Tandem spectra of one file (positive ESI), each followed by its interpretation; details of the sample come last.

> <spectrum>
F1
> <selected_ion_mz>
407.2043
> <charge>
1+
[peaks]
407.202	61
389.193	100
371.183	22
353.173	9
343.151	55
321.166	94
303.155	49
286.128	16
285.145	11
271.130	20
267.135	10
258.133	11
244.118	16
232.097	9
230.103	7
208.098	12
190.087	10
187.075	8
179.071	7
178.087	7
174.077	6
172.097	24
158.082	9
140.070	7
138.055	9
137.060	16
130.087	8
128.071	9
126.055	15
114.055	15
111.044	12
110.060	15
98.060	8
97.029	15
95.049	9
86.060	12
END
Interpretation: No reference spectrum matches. Formula: undetermined. Low-mass fragments fit 172.097 C8H14NO3+, 138.055 C7H8NO2+, 137.060 C8H9O2+, 130.087 C6H12NO2+, 128.071 C6H10NO2+, 126.055 C6H8NO2+, 114.055 C5H8NO2+, 111.044 C6H7O2+, 110.060 C6H8NO+, 98.060 C5H8NO+, 97.029 C5H5O2+, 95.049 C6H7O+, 86.060 C4H8NO+. Eluted at 51 s.

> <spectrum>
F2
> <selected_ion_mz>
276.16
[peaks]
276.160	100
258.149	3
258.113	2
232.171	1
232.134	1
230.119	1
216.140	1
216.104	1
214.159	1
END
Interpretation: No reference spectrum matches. Formula: undetermined. Eluted at 42 s.

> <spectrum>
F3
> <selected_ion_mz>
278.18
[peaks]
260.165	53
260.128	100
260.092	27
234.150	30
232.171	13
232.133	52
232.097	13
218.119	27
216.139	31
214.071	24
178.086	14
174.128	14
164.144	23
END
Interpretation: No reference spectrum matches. Formula: undetermined. Eluted at 42 s.

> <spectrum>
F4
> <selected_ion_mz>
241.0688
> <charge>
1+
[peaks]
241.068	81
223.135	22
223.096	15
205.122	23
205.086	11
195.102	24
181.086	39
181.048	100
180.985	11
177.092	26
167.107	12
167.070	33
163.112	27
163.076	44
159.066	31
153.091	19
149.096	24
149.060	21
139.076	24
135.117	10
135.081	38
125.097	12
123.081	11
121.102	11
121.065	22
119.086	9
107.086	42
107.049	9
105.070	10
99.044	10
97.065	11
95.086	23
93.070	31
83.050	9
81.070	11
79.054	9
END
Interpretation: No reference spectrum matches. Formula: undetermined. Low-mass fragments fit 159.066 C7H11O4+, 107.049 C7H7O+, 99.044 C5H7O2+, 97.065 C6H9O+, 93.070 C7H9+, 83.050 C5H7O+, 81.070 C6H9+, 79.054 C6H7+. Eluted at 50 s.

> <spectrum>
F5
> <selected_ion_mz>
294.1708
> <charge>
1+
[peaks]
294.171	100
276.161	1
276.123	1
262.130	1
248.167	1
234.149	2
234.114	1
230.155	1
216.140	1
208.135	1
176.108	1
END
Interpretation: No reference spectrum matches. Formula: undetermined. Eluted at 41 s.

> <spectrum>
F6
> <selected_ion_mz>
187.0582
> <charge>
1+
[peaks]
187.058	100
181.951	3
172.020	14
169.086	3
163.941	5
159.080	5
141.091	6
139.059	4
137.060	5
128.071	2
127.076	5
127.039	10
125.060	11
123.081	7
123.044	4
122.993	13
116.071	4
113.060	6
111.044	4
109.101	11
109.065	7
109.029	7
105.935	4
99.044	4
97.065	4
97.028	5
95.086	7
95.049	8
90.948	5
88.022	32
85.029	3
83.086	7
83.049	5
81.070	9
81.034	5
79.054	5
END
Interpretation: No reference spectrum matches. Formula: undetermined. Low-mass fragments fit 123.044 C7H7O2+, 97.028 C5H5O2+. Eluted at 52 s.

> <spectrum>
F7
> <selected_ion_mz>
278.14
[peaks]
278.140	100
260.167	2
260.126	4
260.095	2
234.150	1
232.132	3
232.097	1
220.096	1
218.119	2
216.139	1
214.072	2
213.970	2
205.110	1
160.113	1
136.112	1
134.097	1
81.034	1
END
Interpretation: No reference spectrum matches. Formula: undetermined. Low-mass fragments fit 160.113 C11H14N+, 136.112 C9H14N+, 134.097 C9H12N+, 81.034 C5H5O+. Eluted at 43 s.

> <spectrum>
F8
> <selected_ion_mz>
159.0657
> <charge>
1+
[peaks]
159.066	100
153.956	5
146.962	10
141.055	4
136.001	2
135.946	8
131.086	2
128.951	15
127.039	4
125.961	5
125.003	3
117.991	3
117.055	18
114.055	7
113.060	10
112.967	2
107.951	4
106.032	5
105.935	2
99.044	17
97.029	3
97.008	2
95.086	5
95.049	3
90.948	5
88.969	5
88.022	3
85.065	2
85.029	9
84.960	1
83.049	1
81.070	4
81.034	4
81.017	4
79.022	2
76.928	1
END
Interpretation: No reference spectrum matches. Formula: undetermined. Low-mass fragments fit 141.055 C7H9O3+, 127.039 C6H7O3+, 117.055 C5H9O3+, 114.055 C5H8NO2+, 113.060 C6H9O2+, 99.044 C5H7O2+, 97.029 C5H5O2+, 95.049 C6H7O+, 85.065 C5H9O+, 85.029 C4H5O2+, 83.049 C5H7O+, 81.070 C6H9+, 81.034 C5H5O+. Eluted at 49 s.

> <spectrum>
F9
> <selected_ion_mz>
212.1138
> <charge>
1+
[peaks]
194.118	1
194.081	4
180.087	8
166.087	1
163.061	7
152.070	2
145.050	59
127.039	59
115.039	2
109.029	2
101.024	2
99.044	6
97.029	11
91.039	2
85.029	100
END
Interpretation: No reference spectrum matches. Formula: undetermined. Eluted at 51 s.

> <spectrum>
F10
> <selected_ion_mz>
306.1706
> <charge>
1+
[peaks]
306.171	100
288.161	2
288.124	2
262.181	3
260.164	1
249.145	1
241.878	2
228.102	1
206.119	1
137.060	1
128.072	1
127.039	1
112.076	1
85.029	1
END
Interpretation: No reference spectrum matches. Formula: undetermined. Low-mass fragments fit 127.039 C6H7O3+, 112.076 C6H10NO+, 85.029 C4H5O2+. Eluted at 43 s.

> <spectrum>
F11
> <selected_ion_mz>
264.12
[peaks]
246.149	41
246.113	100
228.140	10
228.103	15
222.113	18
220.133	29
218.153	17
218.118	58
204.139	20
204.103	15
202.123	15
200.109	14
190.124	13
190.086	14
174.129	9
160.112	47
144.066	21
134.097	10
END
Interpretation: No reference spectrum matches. Formula: undetermined. Low-mass fragments fit 144.066 C6H10NO3+, 134.097 C9H12N+. Eluted at 40 s.

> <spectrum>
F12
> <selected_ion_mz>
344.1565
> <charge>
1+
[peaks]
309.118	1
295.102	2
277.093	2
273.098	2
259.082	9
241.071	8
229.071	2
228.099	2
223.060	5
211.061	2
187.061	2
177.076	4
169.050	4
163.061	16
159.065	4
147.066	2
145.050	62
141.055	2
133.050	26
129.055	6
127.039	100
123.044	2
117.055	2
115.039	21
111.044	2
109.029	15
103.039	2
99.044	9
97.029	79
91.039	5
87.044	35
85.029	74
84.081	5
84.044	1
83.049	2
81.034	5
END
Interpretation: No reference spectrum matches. Formula: undetermined. Low-mass fragments fit 163.061 C6H11O5+, 145.050 C6H9O4+, 133.050 C5H9O4+, 129.055 C6H9O3+, 127.039 C6H7O3+, 115.039 C5H7O3+, 109.029 C6H5O2+, 99.044 C5H7O2+, 97.029 C5H5O2+, 87.044 C4H7O2+, 85.029 C4H5O2+. Possible markers: 163.061 (hexose oxonium). Eluted at 52 s.

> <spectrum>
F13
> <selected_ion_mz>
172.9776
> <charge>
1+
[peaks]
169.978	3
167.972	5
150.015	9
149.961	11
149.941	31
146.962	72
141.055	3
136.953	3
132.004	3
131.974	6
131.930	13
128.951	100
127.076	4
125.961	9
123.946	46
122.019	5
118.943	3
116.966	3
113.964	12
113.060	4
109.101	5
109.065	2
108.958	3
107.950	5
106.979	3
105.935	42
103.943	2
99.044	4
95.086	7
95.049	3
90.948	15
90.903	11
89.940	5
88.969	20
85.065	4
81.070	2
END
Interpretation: Likely inorganic or metal-containing ion. Estimated probability 0.80. Eluted at 48 s.

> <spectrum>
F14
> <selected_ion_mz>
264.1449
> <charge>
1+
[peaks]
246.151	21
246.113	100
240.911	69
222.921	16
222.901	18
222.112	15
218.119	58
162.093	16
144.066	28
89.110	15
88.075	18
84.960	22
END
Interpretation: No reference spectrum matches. Formula: undetermined. Low-mass fragments fit 144.066 C6H10NO3+, 88.075 C4H10NO+. Eluted at 45 s.

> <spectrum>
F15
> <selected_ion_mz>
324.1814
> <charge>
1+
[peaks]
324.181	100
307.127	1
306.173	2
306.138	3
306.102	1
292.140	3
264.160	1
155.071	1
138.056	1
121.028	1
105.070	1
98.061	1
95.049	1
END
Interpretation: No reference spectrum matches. Formula: undetermined. Low-mass fragments fit 155.071 C8H11O3+, 105.070 C8H9+, 98.061 C5H8NO+, 95.049 C6H7O+. Eluted at 44 s.

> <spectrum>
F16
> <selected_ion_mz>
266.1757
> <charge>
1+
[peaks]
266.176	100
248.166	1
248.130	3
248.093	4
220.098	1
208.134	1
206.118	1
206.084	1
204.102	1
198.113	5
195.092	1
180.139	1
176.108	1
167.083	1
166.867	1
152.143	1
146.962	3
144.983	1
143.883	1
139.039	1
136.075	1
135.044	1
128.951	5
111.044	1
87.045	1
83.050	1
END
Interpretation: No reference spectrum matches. Formula: undetermined. Low-mass fragments fit 152.143 C10H18N+, 139.039 C7H7O3+, 111.044 C6H7O2+, 87.045 C4H7O2+, 83.050 C5H7O+. Eluted at 45 s.

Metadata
Source given for the study: environmental samples
MS platform: Q Exactive
Material: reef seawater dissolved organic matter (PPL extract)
Extract: solid-phase extraction (PPL)
Setting: coral reef, Moorea
Study: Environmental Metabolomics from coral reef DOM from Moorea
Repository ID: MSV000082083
